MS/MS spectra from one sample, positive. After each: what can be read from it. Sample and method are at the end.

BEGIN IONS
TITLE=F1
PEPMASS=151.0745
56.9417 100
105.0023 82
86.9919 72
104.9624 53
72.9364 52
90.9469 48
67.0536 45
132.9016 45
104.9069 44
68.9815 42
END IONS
Best ion formula, uncertain: C9H11O2+. This scan alone may not settle the call. Much of the strong signal is not assigned to this ion. Eluted at 95 s.

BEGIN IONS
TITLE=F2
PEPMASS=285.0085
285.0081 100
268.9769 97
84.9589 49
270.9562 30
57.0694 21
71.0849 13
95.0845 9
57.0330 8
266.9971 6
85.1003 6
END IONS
Fragments with one fitting formula: 71.0849 C5H11+, 57.0694 C4H9+, 57.0330 C3H5O+. No confident formula. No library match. Eluted at 96 s.

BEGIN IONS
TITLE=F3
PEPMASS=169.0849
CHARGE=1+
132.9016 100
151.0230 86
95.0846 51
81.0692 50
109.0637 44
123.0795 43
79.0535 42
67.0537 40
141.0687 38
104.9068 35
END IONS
Composition C9H13O3+; not identified further. Eluted at 97 s.

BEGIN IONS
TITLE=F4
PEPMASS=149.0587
65.0379 100 C5H5+ loss of C4H4O2
121.0274 60 C7H5O2+ loss of C2H4
84.9589 53
121.0386 27
111.0431 18 C6H7O2+ loss of C3H2
93.0327 15 C6H5O+ loss of C3H4O
56.9643 13
102.9693 7
149.0588 4 C9H9O2+ (precursor)
END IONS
Best ion formula, uncertain: C9H9O2+. Eluted at 99 s.
Structure candidates for C9H10O3 [M+H-H2O]+, most likely first: 4-ethoxybenzoic acid, CCOc1ccc(C(=O)O)cc1: 0.13; Ethyl salicylate, CCOC(=O)c1ccccc1O: 0.05; 2-Ethoxybenzoic acid, CCOc1ccccc1C(=O)O: 0.04; something else: 0.78

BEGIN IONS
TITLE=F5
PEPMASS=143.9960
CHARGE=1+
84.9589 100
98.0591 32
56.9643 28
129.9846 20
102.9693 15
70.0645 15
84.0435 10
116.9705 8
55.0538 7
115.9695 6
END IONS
No confident formula. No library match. Eluted at 107 s.

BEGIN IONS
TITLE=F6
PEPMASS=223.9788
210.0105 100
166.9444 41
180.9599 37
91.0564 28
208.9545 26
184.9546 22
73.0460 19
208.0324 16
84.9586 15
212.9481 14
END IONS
Likely inorganic or metal-containing ion. Eluted at 107 s.

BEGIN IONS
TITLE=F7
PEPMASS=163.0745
84.9589 100
95.0483 61 C6H7O+ loss of C4H4O
149.0439 40
135.0433 40 C8H7O2+ loss of C2H4
79.0535 32 C6H7+ loss of C4H4O2
133.0275 31 C8H5O2+ loss of C2H6
56.9643 25
77.0379 25 C6H5+ loss of C4H6O2
105.0439 22
105.0327 21 C7H5O+ loss of C3H6O
END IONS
Composition C10H11O2+; not identified further. Eluted at 108 s.
Structure candidates, most likely first: Allyl benzoate, C=CCOC(=O)c1ccccc1 as [M+H]+: 0.08; Ethyl 2-methoxybenzoate, CCOC(=O)c1ccccc1OC as [M+H-H2O]+: 0.06; something else: 0.86

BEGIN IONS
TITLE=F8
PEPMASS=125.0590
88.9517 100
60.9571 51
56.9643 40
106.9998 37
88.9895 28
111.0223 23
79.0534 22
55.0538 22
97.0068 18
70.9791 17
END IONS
Best ion formula, uncertain: C7H9O2+. This scan alone may not settle the call. Much of the strong signal is not assigned to this ion. Eluted at 111 s.

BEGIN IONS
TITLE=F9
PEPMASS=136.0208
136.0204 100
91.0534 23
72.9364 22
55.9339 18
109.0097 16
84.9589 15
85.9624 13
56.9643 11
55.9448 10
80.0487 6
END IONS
Composition C7H6NS+; not identified further. Eluted at 117 s.

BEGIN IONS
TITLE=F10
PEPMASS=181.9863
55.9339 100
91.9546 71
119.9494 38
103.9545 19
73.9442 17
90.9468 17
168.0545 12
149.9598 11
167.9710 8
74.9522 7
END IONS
Likely inorganic or metal-containing ion. Eluted at 119 s.

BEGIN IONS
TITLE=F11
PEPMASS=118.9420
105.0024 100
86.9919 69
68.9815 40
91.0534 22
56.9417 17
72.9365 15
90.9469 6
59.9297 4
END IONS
Losses from the precursor: CH2O2 to 72.9365. No confident formula. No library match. Eluted at 119 s.

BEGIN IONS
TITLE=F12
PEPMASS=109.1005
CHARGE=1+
72.9364 100
67.0536 64 C5H7+ loss of C3H6
81.0691 34 C6H9+ loss of C2H4
90.9468 31
79.0535 28 C6H7+ loss of C2H6
53.0381 27 C4H5+ loss of C4H8
109.1002 23 C8H13+ (precursor)
55.0537 18 C4H7+ loss of C4H6
65.0380 12 C5H5+ loss of C3H8
81.0327 11
END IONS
Composition C8H13+; not identified further. May be an in-source fragment. Eluted at 123 s.

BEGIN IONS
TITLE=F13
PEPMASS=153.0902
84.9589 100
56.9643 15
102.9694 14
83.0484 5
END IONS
Best ion formula, uncertain: C9H13O2+. This ion alone may not settle the call. Much of the strong signal is not assigned to this ion. Eluted at 124 s.

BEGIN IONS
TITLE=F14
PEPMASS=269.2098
84.9586 100
242.9245 56
57.0693 37 C4H9+
81.0689 33 C6H9+
95.0846 29 C7H11+
69.0691 26 C5H9+
67.0536 23 C5H7+
55.0538 19 C4H7+
79.0534 18 C6H7+
END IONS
Best ion formula, uncertain: C16H29O3+. Eluted at 125 s.

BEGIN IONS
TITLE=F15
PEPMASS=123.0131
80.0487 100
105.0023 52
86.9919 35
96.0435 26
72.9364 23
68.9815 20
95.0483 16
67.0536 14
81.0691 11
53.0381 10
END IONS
Losses from the precursor: H2O to 105.0023, 2 H2O to 86.9919, 3 H2O to 68.9815. No confident formula. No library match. Eluted at 126 s.

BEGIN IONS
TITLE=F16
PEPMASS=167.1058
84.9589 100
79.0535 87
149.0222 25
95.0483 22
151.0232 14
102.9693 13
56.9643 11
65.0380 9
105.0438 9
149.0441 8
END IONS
Composition C10H15O2+; not identified further. Much of the strong signal is not assigned to this ion. Eluted at 127 s.

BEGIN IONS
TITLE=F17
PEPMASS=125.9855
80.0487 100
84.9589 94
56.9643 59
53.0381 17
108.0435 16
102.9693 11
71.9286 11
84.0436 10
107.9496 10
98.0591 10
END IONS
Likely inorganic or metal-containing ion. This scan alone may not settle the call. Eluted at 128 s.

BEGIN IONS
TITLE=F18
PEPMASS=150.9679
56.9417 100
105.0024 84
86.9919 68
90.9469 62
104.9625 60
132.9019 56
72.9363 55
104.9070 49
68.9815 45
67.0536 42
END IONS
Likely iron adduct ion: FeC2H7O4+. Eluted at 129 s.

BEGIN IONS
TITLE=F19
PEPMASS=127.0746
53.0381 100 C4H5+ loss of C3H6O2
81.0691 82 C6H9+ loss of CH2O2
81.0327 70 C5H5O+ loss of C2H6O
109.0275 55
127.0722 49
113.0180 48
79.0534 40 C6H7+ loss of CH4O2
85.0502 40
99.0023 35
55.0173 34 C3H3O+ loss of C4H8O
END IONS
C7H11O2+; most likely C7H10O2 as [M+H]+. No structure assigned. Eluted at 137 s.

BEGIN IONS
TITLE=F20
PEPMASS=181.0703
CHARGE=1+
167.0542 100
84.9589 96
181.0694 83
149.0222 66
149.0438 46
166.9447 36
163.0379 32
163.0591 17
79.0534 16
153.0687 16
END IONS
C7H9N4O2+; most likely C7H8N4O2 as [M+H]+. No structure assigned. Eluted at 139 s.

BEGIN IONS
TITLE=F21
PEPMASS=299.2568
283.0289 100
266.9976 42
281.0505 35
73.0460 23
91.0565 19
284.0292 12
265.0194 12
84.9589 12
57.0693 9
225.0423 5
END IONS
Best ion formula, uncertain: C18H35O3+. This ion alone may not settle the call. Eluted at 139 s.

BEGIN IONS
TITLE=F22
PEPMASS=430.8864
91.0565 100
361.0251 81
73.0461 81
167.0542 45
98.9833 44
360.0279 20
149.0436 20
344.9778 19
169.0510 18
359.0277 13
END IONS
No confident formula. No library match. Eluted at 140 s.

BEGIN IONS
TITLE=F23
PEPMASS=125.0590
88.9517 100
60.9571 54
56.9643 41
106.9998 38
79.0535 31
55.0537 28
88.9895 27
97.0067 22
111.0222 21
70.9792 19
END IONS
Best ion formula, uncertain: C7H9O2+. This ion alone may not settle the call. Much of the strong signal is not assigned to this ion. Eluted at 148 s.

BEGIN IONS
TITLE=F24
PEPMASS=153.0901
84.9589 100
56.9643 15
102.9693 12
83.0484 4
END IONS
Best ion formula, uncertain: C9H13O2+. This spectrum alone may not be enough to confirm it. Much of the strong signal is not assigned to this ion. Eluted at 148 s.

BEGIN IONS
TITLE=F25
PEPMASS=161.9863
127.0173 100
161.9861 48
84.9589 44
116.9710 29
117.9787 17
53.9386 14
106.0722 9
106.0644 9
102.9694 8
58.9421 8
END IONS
[M+H]+ of C6H5Cl2N, probably 3,4-dichloroaniline, Nc1ccc(Cl)c(Cl)c1. Eluted at 149 s.

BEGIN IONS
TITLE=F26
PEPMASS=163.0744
84.9589 100
95.0483 74 C6H7O+ loss of C4H4O
56.9643 52
135.0431 45 C8H7O2+ loss of C2H4
149.0438 37
79.0535 34 C6H7+ loss of C4H4O2
133.0275 33 C8H5O2+ loss of C2H6
105.0438 28
77.0379 25 C6H5+ loss of C4H6O2
105.0326 24 C7H5O+ loss of C3H6O
END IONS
Composition C10H11O2+; not identified further. Eluted at 150 s.
Structure candidates, most likely first: Allyl benzoate, C=CCOC(=O)c1ccccc1 as [M+H]+: 0.08; Ethyl 2-methoxybenzoate, CCOC(=O)c1ccccc1OC as [M+H-H2O]+: 0.06; something else: 0.86

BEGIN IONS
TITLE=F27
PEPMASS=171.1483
72.0437 100 C3H6NO+ loss of C6H13N
55.0537 91 C4H7+
84.9591 44
89.0701 43 C3H9N2O+ loss of C6H10
153.0022 40
83.0847 39 C6H11+ loss of C3H8N2O
143.0015 36
128.0610 34
56.9643 33
93.0571 28 C6H7N+•
END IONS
C9H19N2O+; most likely C9H18N2O as [M+H]+. No structure assigned. Eluted at 151 s.
Structure candidates for C9H18N2O [M+H]+, most likely first: 3-Cyclohexyl-1,1-dimethylurea, CN(C)C(=O)NC1CCCCC1: 0.18; something else: 0.82

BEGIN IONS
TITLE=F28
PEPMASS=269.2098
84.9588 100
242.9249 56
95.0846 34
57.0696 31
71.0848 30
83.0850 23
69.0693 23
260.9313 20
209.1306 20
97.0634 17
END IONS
Best ion formula, uncertain: C16H29O3+. Eluted at 152 s.

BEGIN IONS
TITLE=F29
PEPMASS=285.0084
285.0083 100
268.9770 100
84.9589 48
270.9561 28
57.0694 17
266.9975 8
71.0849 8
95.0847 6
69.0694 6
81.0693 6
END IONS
Fragments with one fitting formula: 81.0693 C6H9+, 71.0849 C5H11+, 69.0694 C5H9+, 57.0694 C4H9+. No confident formula. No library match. Eluted at 154 s.

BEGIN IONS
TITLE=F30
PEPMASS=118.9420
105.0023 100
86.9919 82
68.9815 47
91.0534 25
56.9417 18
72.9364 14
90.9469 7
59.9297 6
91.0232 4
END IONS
Losses from the precursor: CH2O2 to 72.9364. No confident formula. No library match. Eluted at 155 s.

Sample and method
Instrument: Orbitrap Fusion Lumos
Method: C18 HSS T3, positive mode
Run type: blank
Dataset: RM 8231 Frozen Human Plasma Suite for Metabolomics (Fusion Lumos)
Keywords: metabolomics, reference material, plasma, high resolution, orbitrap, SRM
